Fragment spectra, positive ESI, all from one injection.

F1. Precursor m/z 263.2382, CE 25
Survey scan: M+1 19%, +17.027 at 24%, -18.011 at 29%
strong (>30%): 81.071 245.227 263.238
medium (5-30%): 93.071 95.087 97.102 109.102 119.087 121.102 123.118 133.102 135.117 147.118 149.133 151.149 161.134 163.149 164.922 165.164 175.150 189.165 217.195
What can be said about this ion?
A weak lead: FA 18:2, C18H32O2, [M+H-H2O]+. Elutes at 4.6 min.
Annotated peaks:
- 263.238 C18H31O+ (precursor)
- 245.227 C18H29+
- 189.165 C14H21+
- 175.150 C13H19+
- 165.164 C12H21+
- 163.149 C12H19+
- 161.134 C12H17+
- 151.149 C11H19+
- 149.133 C11H17+
- 147.118 C11H15+
- 135.117 C10H15+
- 133.102 C10H13+
- 123.118 C9H15+
- 121.102 C9H13+
- 119.087 C9H11+
- 109.102 C8H13+
- 97.102 C7H13+
- 95.087 C7H11+
- 93.071 C7H9+
- 81.071 C6H9+

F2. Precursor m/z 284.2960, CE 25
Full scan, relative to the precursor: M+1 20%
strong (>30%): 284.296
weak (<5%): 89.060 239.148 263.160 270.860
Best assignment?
Composition C18H38NO+; not identified further. Elutes at 4.6 min.

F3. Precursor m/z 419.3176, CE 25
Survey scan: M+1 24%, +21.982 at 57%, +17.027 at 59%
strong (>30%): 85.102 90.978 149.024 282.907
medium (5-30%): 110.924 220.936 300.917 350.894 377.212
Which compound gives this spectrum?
C26H43O4+; most likely C26H42O4 as [M+H]+. No structure assigned. Much of the strong signal is not assigned to this ion. Elutes at 4.6 min.

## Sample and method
Source: Mus musculus
MS platform: Thermo Q Exactive Plus Orbitrap
Sample metadata: material: liver; time: 16 weeks; genotype: wild type; method: positive mode, reversed phase C18; treatment: high-fat diet; chromatography: Reversed phase; ACQUITY UPLC CSH C18 (100 x 2.1mm,1.7um)
Study: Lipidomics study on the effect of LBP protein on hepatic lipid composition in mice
